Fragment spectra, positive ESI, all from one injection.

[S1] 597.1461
strong (>30%): 207.065 [C11H11O4+] 175.039 [C10H7O3+]
medium (5-30%): 147.044 [C9H7O2+] 119.050 [C8H7O+] 181.050 [C9H9O4+]
weak (<5%): 91.055
Call: Best ion formula, uncertain: C26H29O16+. Retention 11.1 min.

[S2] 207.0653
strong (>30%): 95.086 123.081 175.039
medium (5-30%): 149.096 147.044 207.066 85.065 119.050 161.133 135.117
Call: The ion is C11H11O4+. Retention 11.1 min.

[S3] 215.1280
strong (>30%): 133.102 [C10H13+ (CH6O4 lost)] 215.128 [C11H19O4+ (precursor)] 151.112 [C10H15O+ (CH2O2 + H2O lost)] 109.102 [C8H13+] 123.081 [C8H11O+ (C3H8O3 lost)]
medium (5-30%): 170.118 161.097 [C11H13O+ (3 H2O lost)] 91.055 [C7H7+] 179.107 [C11H15O2+ (2 H2O lost)] 107.086 [C8H11+]
Call: Tentatively the lipid FA 11:2;O2 (C11H18O4, [M+H]+). Retention 11.1 min.

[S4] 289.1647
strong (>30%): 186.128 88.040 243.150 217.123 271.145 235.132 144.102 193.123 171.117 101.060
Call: Fragments with one fitting formula: 101.060 C5H9O2+, 88.040 C3H6NO2+. No formula scored well. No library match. Retention 11.1 min.

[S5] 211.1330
strong (>30%): 193.087 149.060 [C9H9O2+ (C3H10O lost)] 165.091 [C10H13O2+ (C2H6O lost)] 123.045 [C7H7O2+ (C5H12O lost)]
medium (5-30%): 97.065 [C6H9O+] 133.102 [C10H13+ (C2H6O3 lost)] 193.123 [C12H17O2+ (H2O lost)] 175.076 105.034 [C7H5O+] 147.117 [C11H15+ (CH2O2 + H2O lost)]
Call: Ion C12H19O3+, likely [M+H]+ of C12H18O3; structure open. Retention 11.1 min.

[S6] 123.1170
strong (>30%): 95.050 81.071 [C6H9+ (C3H6 lost)] 79.055 [C6H7+ (C3H8 lost)] 67.055 [C5H7+ (C4H8 lost)]
medium (5-30%): 123.117 [C9H15+ (precursor)] 95.086 [C7H11+ (C2H4 lost)] 105.034 55.055 [C4H7+ (C5H8 lost)] 105.045
weak (<5%): 53.040 [C4H5+ (C5H10 lost)]
Call: The ion is C9H15+. Retention 11.3 min.

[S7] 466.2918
strong (>30%): 466.293 [C24H40N3O6+ (precursor)]
medium (5-30%): 420.287 [C23H38N3O4+ (CH2O2 lost)] 156.077 [C6H10N3O2+] 110.072 [C5H8N3+]
weak (<5%): 422.303 [C23H40N3O4+ (CO2 lost)] 448.283 [C24H38N3O5+ (H2O lost)] 236.038 139.112 [C9H15O+] 86.097 [C5H12N+] 379.158
Call: Best ion formula, uncertain: C24H40N3O6+. This scan alone may not settle the call. Retention 11.3 min.

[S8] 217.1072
strong (>30%): 173.081 [C8H13O4+ (C2H4O lost)] 155.071 [C8H11O3+ (C2H6O2 lost)] 111.045 [C6H7O2+] 217.108 [C10H17O5+ (precursor)]
medium (5-30%): 89.061 [C4H9O2+] 69.071 [C5H9+] 111.117 [C8H15+] 101.060 [C5H9O2+] 95.086 [C7H11+] 83.050 [C5H7O+]
Call: Ion C10H17O5+, likely [M+H]+ of C10H16O5; structure open. Retention 11.3 min.
Structure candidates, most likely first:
Lactone G (AA-DEG), O=C1CCCCC(=O)OCCOCCO1 as [M+H]+ (0.29)
bis(2-hydroxyethyl) hexanedioate, O=C(CCCCC(=O)OCCO)OCCO as [M+H-H2O]+ (0.05)
none of these (0.66)

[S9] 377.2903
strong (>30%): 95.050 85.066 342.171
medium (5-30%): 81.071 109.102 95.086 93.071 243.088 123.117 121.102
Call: Fragments with one fitting formula: 123.117 C9H15+, 121.102 C9H13+, 109.102 C8H13+, 95.086 C7H11+, 95.050 C6H7O+, 93.071 C7H9+, 85.066 C5H9O+, 81.071 C6H9+. No formula scored well. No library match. Retention 11.5 min.

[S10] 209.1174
strong (>30%): 131.086 [C10H11+ (C2H6O3 lost)] 149.097 [C10H13O+ (C2H4O2 lost)] 124.076 107.086 [C8H11+] 121.102 [C9H13+ (C3H4O3 lost)] 145.102 [C11H13+ (CH2O2 + H2O lost)] 133.102 [C10H13+ (C2H4O3 lost)] 191.107 [C12H15O2+ (H2O lost)] 163.112 [C11H15O+ (CH2O2 lost)] 109.065 [C7H9O+]
Call: Tentatively 12-hydroxyjasmonic acid, O=C(O)CC1CCC(=O)C1CC=CCCO or a related isomer (C12H18O4, [M+H-H2O]+). Retention 11.5 min.
Structure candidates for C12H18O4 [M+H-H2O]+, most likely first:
12-hydroxyjasmonic acid, O=C(O)CC1CCC(=O)C1CC=CCCO (0.22)
4'-hydroxyjasmonic acid, CC(O)C=CCC1C(=O)CCC1CC(=O)O (0.06)
none of these (0.72)

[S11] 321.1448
strong (>30%): 257.129 [C15H17N2O2+ (CH2O2 + H2O lost)] 304.119 [C16H18NO5+ (NH3 lost)] 86.097 [C5H12N+] 258.113 [C15H16NO3+ (CH5NO2 lost)] 162.055 [C9H8NO2+] 146.061 [C9H8NO+]
medium (5-30%): 275.140 [C15H19N2O3+ (CH2O2 lost)] 190.051 [C10H8NO3+] 285.124 [C16H17N2O3+ (2 H2O lost)] 303.135 [C16H19N2O4+ (H2O lost)]
Call: Ion C16H21N2O5+, likely [M+H]+ of C16H20N2O5; structure open. This scan alone may not settle the call. Retention 11.6 min.

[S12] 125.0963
strong (>30%): 125.097 [C8H13O+ (precursor)] 107.086 [C8H11+ (H2O lost)] 79.055 [C6H7+ (C2H6O lost)] 83.050 [C5H7O+ (C3H6 lost)] 97.066 [C6H9O+ (C2H4 lost)]
medium (5-30%): 55.055 [C4H7+ (C4H6O lost)] 81.071 [C6H9+ (C2H4O lost)] 69.034 [C4H5O+ (C4H8 lost)] 83.086 [C6H11+ (C2H2O lost)] 54.035
Call: Ion C8H13O+, likely [M+H]+ of C8H12O; structure open. Retention 11.7 min.
Structure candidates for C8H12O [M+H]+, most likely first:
2,4-dimethylcyclohex-2-en-1-one, CC1=CC(C)CCC1=O (0.05)
3,4-dimethylcyclohex-2-en-1-one, CC1=CC(=O)CCC1C (0.05)
1-(5-methylcyclopenten-1-yl)ethanone, CC(=O)C1=CCCC1C (0.03)
2,3-Dimethyl-2-cyclohexen-1-one, CC1=C(C)C(=O)CCC1 (0.03)
none of these (0.84)

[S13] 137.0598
strong (>30%): 109.102 137.060 [C8H9O2+ (precursor)] 67.055 [C5H7+ (C3H2O2 lost)]
medium (5-30%): 81.071 [C6H9+ (C2O2 lost)] 95.086 93.071 [C7H9+ (CO2 lost)] 95.050 [C6H7O+ (C2H2O lost)] 91.055 [C7H7+ (CH2O2 lost)] 109.065 [C7H9O+ (CO lost)] 79.055 [C6H7+ (C2H2O2 lost)]
Call: The ion is C8H9O2+. Retention 11.7 min.

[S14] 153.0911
strong (>30%): 135.044 111.081 [C7H11O+ (C2H2O lost)] 93.071 [C7H9+ (C2H4O2 lost)]
medium (5-30%): 153.091 [C9H13O2+ (precursor)] 107.086 [C8H11+ (CH2O2 lost)] 95.050 [C6H7O+ (C3H6O lost)] 135.081 [C9H11O+ (H2O lost)] 97.029 [C5H5O2+ (C4H8 lost)] 111.045 [C6H7O2+ (C3H6 lost)] 79.055 [C6H7+ (C3H6O2 lost)]
Call: The ion is C9H13O2+. Retention 11.7 min.

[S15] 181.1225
strong (>30%): 164.071 118.066 121.102 [C9H13+ (C2H4O2 lost)] 135.081 [C9H11O+ (C2H6O lost)] 123.081 [C8H11O+ (C3H6O lost)] 93.071 [C7H9+ (C4H8O2 lost)] 107.086 [C8H11+ (C3H6O2 lost)] 135.117 [C10H15+ (CH2O2 lost)] 181.123 [C11H17O2+ (precursor)] 163.112 [C11H15O+ (H2O lost)]
Call: The ion is C11H17O2+. Retention 11.7 min.

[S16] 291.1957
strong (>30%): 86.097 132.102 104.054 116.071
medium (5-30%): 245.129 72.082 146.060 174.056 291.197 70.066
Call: Fragments with one fitting formula: 86.097 C5H12N+, 72.082 C4H10N+, 70.066 C4H8N+. No formula scored well. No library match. Retention 11.7 min.

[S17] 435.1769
strong (>30%): 93.055 [C3H9O3+] 75.045 [C3H7O2+] 132.045 [C8H6NO+] 57.035 [C3H5O+]
medium (5-30%): 150.055 [C8H8NO2+] 121.029 [C7H5O2+] 106.066 [C7H8N+] 225.103 [C14H13N2O+] 269.093 [C15H13N2O3+] 325.120 [C18H17N2O4+]
Call: Best ion formula, uncertain: C21H27N2O8+. Retention 11.7 min.
Structure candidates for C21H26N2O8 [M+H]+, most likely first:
O=C(Nc1ccc(Cc2ccc(NC(=O)OCC(O)CO)cc2)cc1)OCC(O)CO (in silico) (0.18)
none of these (0.82)

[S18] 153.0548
strong (>30%): 111.081 135.045 [C8H7O2+ (H2O lost)] 93.071
medium (5-30%): 107.086 95.050 [C6H7O+ (C2H2O2 lost)] 111.045 [C6H7O2+ (C2H2O lost)] 153.055 [C8H9O3+ (precursor)] 125.060 [C7H9O2+ (CO lost)] 135.081 79.055 [C6H7+ (C2H2O3 lost)]
Call: The ion is C8H9O3+. Retention 11.7 min.

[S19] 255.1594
strong (>30%): 111.045 [C6H7O2+] 167.107 [C10H15O2+ (C4H8O2 lost)]
medium (5-30%): 209.113 219.139 [C14H19O2+ (2 H2O lost)] 121.102 [C9H13+] 109.065 [C7H9O+] 139.112 [C9H15O+] 191.107 [C12H15O2+ (C2H8O2 lost)] 219.103 123.081 [C8H11O+]
Call: Ion C14H23O4+, likely [M+H]+ of C14H22O4; structure open. Retention 11.8 min.

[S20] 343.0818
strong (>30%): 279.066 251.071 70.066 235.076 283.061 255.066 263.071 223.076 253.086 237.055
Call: Precursor loses C2H4O2 to 283.061, CH2O2 + H2O to 279.066. Fragments with one fitting formula: 70.066 C4H8N+. Ranked ion formulas (unconfirmed): C10H19N2O9S+ (score 0.17, explains 100%). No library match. Retention 11.8 min.

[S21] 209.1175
strong (>30%): 124.076 121.102 [C9H13+ (C3H4O3 lost)] 149.097 [C10H13O+ (C2H4O2 lost)] 145.102 [C11H13+ (CH2O2 + H2O lost)] 81.034 [C5H5O+] 131.086 [C10H11+ (C2H6O3 lost)] 163.112 [C11H15O+ (CH2O2 lost)] 81.071 [C6H9+] 191.144 67.055 [C5H7+]
Call: The ion is C12H17O3+. Retention 11.8 min.

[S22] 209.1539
strong (>30%): 209.154 [C13H21O2+ (precursor)] 124.076 145.102 [C11H13+ (C2H8O2 lost)] 121.102 [C9H13+ (C4H8O2 lost)] 149.097 [C10H13O+ (C3H8O lost)] 163.112 [C11H15O+ (C2H6O lost)] 131.086 [C10H11+ (C3H10O2 lost)] 81.034 [C5H5O+] 191.144 [C13H19O+ (H2O lost)] 107.086 [C8H11+]
Call: Ion C13H21O2+, likely [M+H]+ of C13H20O2; structure open. Retention 11.8 min.
Structure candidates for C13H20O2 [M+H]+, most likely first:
C=CCOC(=O)C=CC=CCCCCC (in silico) (0.07)
none of these (0.93)

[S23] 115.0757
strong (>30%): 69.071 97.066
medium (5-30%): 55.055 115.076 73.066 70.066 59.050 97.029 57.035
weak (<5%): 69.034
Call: Precursor loses H2O to 97.066, C2H2O to 73.066, CH2O2 to 69.071, C2H4O2 to 55.055. Fragments with one fitting formula: 97.066 C6H9O+, 73.066 C4H9O+, 70.066 C4H8N+, 69.071 C5H9+, 59.050 C3H7O+, 57.035 C3H5O+, 55.055 C4H7+. No formula scored well. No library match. Retention 11.8 min.

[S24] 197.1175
strong (>30%): 121.029 137.060 [C8H9O2+ (C3H8O lost)] 137.096 [C9H13O+ (C2H4O2 lost)] 197.118 [C11H17O3+ (precursor)] 179.107 [C11H15O2+ (H2O lost)]
medium (5-30%): 113.060 [C6H9O2+ (C5H8O lost)] 179.073 153.091 [C9H13O2+ (C2H4O lost)] 95.086 [C7H11+] 109.102 [C8H13+ (C3H4O3 lost)]
Call: Ion C11H17O3+, likely [M+H]+ of C11H16O3; structure open. Retention 11.9 min.

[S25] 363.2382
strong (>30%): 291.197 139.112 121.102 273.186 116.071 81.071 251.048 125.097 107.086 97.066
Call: Fragments with one fitting formula: 121.102 C9H13+, 116.071 C5H10NO2+, 107.086 C8H11+, 97.066 C6H9O+, 81.071 C6H9+. No formula scored well. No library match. Retention 11.9 min.

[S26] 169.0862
strong (>30%): 109.065 [C7H9O+ (C2H4O2 lost)] 95.086 [C7H11+ (C2H2O3 lost)] 123.081 [C8H11O+ (CH2O2 lost)] 107.086 [C8H11+ (CH2O3 lost)] 81.071 [C6H9+ (C3H4O3 lost)] 111.045 [C6H7O2+ (C3H6O lost)] 55.019 [C3H3O+] 169.087 [C9H13O3+ (precursor)]
medium (5-30%): 123.117 109.102
Call: Ion C9H13O3+, likely [M+H]+ of C9H12O3; structure open. Retention 11.9 min.

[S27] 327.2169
strong (>30%): 81.071 [C6H9+] 291.196 [C18H27O3+ (2 H2O lost)] 97.065 [C6H9O+] 107.086 [C8H11+] 93.071 [C7H9+] 95.086 [C7H11+] 273.186 [C18H25O2+ (3 H2O lost)] 123.081 [C8H11O+] 109.102 [C8H13+] 121.102 [C9H13+]
Call: Ion C18H31O5+, likely [M+H]+ of C18H30O5; structure open. Retention 12.0 min.

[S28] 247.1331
strong (>30%): 229.144 147.117 [C11H15+] 107.086 [C8H11+] 165.128 [C11H17O+ (C4H2O2 lost)]
medium (5-30%): 193.123 [C12H17O2+ (C3H2O lost)] 175.112 [C12H15O+ (C3H4O2 lost)] 229.123 [C15H17O2+ (H2O lost)] 95.086 [C7H11+] 81.071 [C6H9+] 247.133 [C15H19O3+ (precursor)]
Call: Best ion formula, uncertain: C15H19O3+. Retention 12.0 min.

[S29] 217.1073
strong (>30%): 173.081 [C8H13O4+ (C2H4O lost)] 155.071 [C8H11O3+ (C2H6O2 lost)] 111.045 [C6H7O2+] 217.108 [C10H17O5+ (precursor)]
medium (5-30%): 89.061 [C4H9O2+] 172.076 69.071 [C5H9+] 101.060 [C5H9O2+] 111.117 [C8H15+] 129.055 [C6H9O3+ (C4H8O2 lost)]
Call: Ion C10H17O5+, likely [M+H]+ of C10H16O5; structure open. Retention 12.0 min.
Structure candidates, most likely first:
Lactone G (AA-DEG), O=C1CCCCC(=O)OCCOCCO1 as [M+H]+ (0.30)
bis(2-hydroxyethyl) hexanedioate, O=C(CCCCC(=O)OCCO)OCCO as [M+H-H2O]+ (0.10)
6-[2-(2-hydroxyethoxy)ethoxy]-6-oxohexanoic acid, O=C(O)CCCCC(=O)OCCOCCO as [M+H-H2O]+ (0.09)
none of these (0.51)

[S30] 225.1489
strong (>30%): 207.066 175.040 161.097 [C11H13O+ (C2H8O2 lost)] 137.097 [C9H13O+ (C4H8O2 lost)] 165.092 [C10H13O2+ (C3H8O lost)] 207.138 [C13H19O2+ (H2O lost)] 149.097 [C10H13O+ (C3H8O2 lost)] 179.107 [C11H15O2+ (C2H6O lost)] 189.092
medium (5-30%): 207.101
Call: Ion C13H21O3+, likely [M+H]+ of C13H20O3; structure open. Retention 12.0 min.

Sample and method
Source: Mus musculus
MS platform: Q-Exactive
Study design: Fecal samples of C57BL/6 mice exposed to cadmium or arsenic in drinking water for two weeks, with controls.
Method: nanoLC Q-Exactive positive DDA
Time: 2 weeks exposure
Strain: C57BL/6
Material: feces
Medium: drinking water
Study: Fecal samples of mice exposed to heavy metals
